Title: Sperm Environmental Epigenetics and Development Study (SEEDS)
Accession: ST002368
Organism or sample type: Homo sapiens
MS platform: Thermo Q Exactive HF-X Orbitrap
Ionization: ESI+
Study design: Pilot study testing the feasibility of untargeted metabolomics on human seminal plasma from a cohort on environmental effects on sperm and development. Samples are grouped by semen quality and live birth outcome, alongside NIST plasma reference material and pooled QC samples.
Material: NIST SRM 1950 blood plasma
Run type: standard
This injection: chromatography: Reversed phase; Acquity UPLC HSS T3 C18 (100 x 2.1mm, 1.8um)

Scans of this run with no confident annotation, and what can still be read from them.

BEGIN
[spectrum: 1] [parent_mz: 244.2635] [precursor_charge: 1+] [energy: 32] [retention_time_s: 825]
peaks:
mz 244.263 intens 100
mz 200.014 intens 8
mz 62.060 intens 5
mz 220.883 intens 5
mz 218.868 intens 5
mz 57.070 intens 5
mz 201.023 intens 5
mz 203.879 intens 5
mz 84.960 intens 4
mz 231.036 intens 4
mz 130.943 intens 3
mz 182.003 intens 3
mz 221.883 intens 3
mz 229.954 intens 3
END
Likely formula C15H33NO ([M+H]+, ion C15H34NO+). The spectrum may be mixed.

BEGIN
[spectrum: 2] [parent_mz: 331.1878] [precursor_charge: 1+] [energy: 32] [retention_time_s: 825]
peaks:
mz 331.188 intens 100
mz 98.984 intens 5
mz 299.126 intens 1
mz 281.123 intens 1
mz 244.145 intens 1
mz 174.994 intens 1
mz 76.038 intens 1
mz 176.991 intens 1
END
Best ion formula, uncertain: C18H28NaO4+.

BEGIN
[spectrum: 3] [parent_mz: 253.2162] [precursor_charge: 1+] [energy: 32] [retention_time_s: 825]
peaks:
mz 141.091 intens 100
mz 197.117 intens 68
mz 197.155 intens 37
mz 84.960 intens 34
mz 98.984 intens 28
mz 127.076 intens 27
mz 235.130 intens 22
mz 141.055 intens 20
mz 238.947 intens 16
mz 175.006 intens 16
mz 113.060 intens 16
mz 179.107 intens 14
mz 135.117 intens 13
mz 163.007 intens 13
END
Fragments with one fitting formula: 141.091 C8H13O2+, 135.117 C10H15+, 127.076 C7H11O2+, 113.060 C6H9O2+.

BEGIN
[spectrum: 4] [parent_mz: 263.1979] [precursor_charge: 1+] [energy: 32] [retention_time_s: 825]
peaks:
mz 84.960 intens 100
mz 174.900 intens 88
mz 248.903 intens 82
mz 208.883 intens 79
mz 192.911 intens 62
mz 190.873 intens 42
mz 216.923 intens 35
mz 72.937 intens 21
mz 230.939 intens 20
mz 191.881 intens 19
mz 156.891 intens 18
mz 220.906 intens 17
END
Likely inorganic or metal-containing ion. (p = 0.80) The spectrum may be mixed.

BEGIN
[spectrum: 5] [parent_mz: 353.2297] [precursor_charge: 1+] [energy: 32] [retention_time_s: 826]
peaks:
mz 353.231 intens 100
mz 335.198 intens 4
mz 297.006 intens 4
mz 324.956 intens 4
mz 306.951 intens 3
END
Best ion formula, uncertain: C18H34NaO5+. Another ion of the same compound would help confirm this.

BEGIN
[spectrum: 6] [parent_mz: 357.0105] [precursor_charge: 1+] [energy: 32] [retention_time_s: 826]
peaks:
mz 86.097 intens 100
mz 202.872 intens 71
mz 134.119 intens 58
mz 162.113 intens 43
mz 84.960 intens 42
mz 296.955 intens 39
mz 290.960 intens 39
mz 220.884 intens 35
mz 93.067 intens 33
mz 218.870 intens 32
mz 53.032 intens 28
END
Likely inorganic or metal-containing ion. (p = 0.80)

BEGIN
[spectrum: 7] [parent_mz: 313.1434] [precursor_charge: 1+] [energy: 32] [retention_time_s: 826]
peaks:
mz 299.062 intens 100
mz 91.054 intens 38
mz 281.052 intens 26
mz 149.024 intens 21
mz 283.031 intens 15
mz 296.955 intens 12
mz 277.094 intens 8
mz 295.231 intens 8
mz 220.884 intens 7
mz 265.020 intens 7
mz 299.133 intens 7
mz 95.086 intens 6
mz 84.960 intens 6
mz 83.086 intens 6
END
Fragments with one fitting formula: 95.086 C7H11+, 91.054 C7H7+, 83.086 C6H11+. Often a marker: 91.054 (benzyl or tropylium); isomers are possible. The spectrum may be mixed.

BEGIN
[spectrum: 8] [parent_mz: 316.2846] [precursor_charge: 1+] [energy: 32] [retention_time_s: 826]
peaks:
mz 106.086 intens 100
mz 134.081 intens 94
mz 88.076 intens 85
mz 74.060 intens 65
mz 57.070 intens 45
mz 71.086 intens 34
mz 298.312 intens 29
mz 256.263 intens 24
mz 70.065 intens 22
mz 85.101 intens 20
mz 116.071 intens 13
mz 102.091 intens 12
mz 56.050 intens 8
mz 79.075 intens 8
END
Likely formula C18H37NO3 ([M+H]+, ion C18H38NO3+). (p = 0.73) The spectrum may be mixed.
Peak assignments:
  m/z 256.263 C16H34NO+ loss of C2H4O2
  m/z 134.081 C5H12NO3+ loss of C13H26
  m/z 116.071 C5H10NO2+
  m/z 106.086 C4H12NO2+
  m/z 102.091 C5H12NO+
  m/z 88.076 C4H10NO+
  m/z 85.101 C6H13+
  m/z 74.060 C3H8NO+
  m/z 71.086 C5H11+
  m/z 70.065 C4H8N+
  m/z 57.070 C4H9+
  m/z 56.050 C3H6N+

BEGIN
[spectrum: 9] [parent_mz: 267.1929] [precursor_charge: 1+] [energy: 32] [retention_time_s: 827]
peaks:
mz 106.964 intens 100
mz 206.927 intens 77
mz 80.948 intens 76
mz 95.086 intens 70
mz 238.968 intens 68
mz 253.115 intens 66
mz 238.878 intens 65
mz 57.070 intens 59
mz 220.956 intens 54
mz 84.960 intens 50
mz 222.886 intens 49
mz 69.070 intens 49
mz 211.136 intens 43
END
Likely inorganic or metal-containing ion. (p = 0.80)

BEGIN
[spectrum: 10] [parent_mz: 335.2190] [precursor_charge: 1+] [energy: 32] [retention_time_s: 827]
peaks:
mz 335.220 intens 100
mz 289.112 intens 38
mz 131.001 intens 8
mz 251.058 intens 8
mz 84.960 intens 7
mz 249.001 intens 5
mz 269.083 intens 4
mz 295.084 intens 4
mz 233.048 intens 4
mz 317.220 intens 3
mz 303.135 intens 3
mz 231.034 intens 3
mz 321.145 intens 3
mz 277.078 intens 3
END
Best ion formula, uncertain: C18H32NaO4+. A better scan would help confirm this. The spectrum may be mixed.

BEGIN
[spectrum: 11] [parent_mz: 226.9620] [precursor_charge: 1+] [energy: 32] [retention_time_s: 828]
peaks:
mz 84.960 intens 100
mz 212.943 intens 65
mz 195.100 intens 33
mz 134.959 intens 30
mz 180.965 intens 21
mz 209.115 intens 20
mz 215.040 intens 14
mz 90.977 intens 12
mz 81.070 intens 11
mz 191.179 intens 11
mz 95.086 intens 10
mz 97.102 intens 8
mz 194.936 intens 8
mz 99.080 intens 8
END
Not annotated. The spectrum may be mixed.

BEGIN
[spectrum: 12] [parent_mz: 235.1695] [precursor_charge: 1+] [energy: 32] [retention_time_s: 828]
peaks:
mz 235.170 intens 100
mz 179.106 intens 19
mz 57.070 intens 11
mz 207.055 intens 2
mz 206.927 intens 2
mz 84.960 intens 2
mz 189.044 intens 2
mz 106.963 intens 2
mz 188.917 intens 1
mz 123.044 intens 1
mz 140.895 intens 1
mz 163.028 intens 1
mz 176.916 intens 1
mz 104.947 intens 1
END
Likely formula C15H22O2 ([M+H]+, ion C15H23O2+). A better scan would help confirm this. (p = 0.73) The spectrum may be mixed.
Peak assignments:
  m/z 235.170 precursor
  m/z 179.106 C11H15O2+ loss of C4H8
  m/z 123.044 C7H7O2+ loss of C8H16
  m/z 57.070 C4H9+ loss of C11H14O2

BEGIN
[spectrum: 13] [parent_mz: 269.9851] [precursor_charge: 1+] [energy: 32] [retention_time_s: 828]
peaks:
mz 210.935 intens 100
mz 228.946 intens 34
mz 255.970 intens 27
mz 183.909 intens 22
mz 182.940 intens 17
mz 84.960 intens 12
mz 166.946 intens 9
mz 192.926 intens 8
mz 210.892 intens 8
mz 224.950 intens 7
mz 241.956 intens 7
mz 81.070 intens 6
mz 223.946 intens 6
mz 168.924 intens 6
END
Likely inorganic or metal-containing ion. (p = 0.80)

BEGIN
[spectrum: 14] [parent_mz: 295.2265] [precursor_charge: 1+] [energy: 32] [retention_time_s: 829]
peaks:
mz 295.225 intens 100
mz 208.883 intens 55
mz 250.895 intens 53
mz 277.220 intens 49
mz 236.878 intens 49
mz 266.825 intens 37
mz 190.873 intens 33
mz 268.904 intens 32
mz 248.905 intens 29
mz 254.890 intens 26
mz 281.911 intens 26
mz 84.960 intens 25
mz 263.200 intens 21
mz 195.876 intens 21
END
Precursor loses CH4O to 263.200. The spectrum may be mixed.

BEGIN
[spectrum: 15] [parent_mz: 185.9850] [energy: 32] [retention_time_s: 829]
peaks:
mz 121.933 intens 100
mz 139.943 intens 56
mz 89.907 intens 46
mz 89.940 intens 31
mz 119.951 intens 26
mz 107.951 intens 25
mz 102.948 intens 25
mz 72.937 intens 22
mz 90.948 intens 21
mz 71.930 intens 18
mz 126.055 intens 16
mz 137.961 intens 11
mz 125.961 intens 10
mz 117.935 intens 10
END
Likely inorganic or metal-containing ion. (p = 0.80) The spectrum may be mixed.

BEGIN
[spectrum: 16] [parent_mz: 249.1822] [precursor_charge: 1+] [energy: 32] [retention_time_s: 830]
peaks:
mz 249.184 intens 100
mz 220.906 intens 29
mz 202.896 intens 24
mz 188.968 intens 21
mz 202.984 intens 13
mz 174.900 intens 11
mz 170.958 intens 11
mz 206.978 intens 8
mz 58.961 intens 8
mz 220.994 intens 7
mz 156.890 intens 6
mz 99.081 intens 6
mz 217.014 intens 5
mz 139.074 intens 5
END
Likely inorganic or metal-containing ion. (p = 0.80) The spectrum may be mixed.

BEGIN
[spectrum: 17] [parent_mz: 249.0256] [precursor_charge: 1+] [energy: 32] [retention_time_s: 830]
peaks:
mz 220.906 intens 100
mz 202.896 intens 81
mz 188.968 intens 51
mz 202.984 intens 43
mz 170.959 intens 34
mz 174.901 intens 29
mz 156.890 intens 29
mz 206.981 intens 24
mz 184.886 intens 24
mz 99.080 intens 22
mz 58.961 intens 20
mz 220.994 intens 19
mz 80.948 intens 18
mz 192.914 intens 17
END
Likely inorganic or metal-containing ion. (p = 0.80) The spectrum may be mixed.

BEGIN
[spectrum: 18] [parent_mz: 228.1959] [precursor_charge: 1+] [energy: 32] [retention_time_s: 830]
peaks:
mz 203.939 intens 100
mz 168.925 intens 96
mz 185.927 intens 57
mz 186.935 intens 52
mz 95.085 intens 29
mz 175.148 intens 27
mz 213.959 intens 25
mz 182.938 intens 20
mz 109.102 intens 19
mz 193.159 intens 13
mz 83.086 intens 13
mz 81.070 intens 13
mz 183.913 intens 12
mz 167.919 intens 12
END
Best ion formula, uncertain: C13H26NO2+. The call may need more than this one scan. Some main peaks are unassigned, so the spectrum may be mixed. The spectrum may be mixed.

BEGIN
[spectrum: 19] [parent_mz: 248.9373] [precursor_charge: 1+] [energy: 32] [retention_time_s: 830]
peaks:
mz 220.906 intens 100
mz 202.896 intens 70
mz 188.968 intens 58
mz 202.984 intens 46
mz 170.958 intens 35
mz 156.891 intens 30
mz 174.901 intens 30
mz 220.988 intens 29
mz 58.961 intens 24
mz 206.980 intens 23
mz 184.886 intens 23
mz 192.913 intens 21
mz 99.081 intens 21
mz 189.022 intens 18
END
Likely inorganic or metal-containing ion. (p = 0.80) The spectrum may be mixed.

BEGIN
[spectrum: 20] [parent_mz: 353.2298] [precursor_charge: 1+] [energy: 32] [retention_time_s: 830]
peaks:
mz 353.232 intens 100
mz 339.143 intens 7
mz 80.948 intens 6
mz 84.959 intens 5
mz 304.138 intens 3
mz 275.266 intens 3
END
Best ion formula, uncertain: C18H34NaO5+. Another ion of the same compound would help confirm this. The spectrum may be mixed.

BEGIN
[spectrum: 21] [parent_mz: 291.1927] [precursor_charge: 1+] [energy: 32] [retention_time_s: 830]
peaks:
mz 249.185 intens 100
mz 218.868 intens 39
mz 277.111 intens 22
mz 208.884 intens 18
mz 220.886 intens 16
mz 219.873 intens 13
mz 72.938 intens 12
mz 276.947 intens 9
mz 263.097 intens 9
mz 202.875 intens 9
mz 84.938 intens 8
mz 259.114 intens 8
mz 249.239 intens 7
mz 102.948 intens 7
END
Likely inorganic or metal-containing ion. A better scan would help confirm this. (p = 0.78) The spectrum may be mixed.

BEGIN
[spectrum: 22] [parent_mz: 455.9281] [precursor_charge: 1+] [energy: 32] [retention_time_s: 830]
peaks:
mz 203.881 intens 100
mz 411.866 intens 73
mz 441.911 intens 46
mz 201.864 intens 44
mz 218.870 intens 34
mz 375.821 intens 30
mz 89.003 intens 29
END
Likely inorganic or metal-containing ion. (p = 0.80)

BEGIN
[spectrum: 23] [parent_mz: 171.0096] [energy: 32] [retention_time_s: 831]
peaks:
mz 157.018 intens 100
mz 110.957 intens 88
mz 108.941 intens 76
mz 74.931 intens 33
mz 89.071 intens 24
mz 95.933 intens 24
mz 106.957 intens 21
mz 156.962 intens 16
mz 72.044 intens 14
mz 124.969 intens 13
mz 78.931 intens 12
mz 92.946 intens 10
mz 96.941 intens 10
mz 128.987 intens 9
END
Likely inorganic or metal-containing ion. (p = 0.80) The spectrum may be mixed.

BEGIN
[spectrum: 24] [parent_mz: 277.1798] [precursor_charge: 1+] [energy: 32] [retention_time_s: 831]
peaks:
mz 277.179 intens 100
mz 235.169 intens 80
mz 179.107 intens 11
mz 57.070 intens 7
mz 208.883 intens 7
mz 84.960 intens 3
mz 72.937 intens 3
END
Best ion formula, uncertain: C17H25O3+. A better scan would help confirm this. (p = 0.81).
Peak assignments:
  m/z 277.179 precursor
  m/z 235.169 C15H23O2+ loss of C2H2O
  m/z 179.107 C11H15O2+ loss of C6H10O
  m/z 57.070 C4H9+

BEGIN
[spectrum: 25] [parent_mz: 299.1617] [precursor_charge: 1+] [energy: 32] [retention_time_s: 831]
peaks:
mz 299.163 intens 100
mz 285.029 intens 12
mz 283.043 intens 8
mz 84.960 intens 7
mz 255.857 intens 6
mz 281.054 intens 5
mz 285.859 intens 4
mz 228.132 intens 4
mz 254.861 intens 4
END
The ion is C17H24NaO3+. A better scan would help confirm this.

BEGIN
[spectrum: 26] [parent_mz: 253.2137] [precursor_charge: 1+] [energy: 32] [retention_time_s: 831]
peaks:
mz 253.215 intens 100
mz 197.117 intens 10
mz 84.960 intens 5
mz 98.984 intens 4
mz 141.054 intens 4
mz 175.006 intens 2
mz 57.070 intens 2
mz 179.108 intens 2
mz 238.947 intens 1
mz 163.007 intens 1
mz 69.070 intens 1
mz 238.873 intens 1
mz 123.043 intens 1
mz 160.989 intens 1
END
Fragments with one fitting formula: 57.070 C4H9+.

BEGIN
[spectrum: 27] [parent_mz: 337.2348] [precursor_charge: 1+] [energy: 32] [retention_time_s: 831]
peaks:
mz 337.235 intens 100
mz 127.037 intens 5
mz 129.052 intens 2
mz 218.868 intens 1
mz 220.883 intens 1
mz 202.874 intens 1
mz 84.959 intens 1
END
Best ion formula, uncertain: C18H34NaO4+. Another ion of the same compound would help confirm this. (p = 0.70) The spectrum may be mixed.
Peak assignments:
  m/z 337.235 precursor
  m/z 129.052 C4H10NaO3+
  m/z 127.037 C4H8NaO3+

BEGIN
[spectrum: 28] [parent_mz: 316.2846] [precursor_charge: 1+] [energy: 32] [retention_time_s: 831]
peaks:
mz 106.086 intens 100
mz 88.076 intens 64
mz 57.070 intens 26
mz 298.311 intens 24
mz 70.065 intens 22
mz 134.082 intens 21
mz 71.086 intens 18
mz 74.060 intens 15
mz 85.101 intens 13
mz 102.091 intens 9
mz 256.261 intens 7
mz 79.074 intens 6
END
Likely formula C18H37NO3 ([M+H]+, ion C18H38NO3+). (p = 0.70) The spectrum may be mixed.
Peak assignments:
  m/z 134.082 C5H12NO3+ loss of C13H26
  m/z 106.086 C4H12NO2+
  m/z 102.091 C5H12NO+
  m/z 88.076 C4H10NO+
  m/z 85.101 C6H13+
  m/z 74.060 C3H8NO+
  m/z 71.086 C5H11+
  m/z 70.065 C4H8N+
  m/z 57.070 C4H9+
Possible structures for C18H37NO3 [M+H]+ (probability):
  N,N-bis(2-hydroxyethyl)tetradecanamide, CCCCCCCCCCCCCC(=O)N(CCO)CCO (0.25)
  not listed (0.75)

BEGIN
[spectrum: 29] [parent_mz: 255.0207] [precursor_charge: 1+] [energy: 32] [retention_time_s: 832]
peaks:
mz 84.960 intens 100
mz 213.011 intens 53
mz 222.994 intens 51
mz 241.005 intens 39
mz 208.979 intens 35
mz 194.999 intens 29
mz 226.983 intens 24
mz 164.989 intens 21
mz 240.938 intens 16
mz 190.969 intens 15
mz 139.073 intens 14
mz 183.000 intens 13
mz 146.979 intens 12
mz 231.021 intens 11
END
Likely calcium adduct ion: CaC6H15O6S+. (p = 0.57)
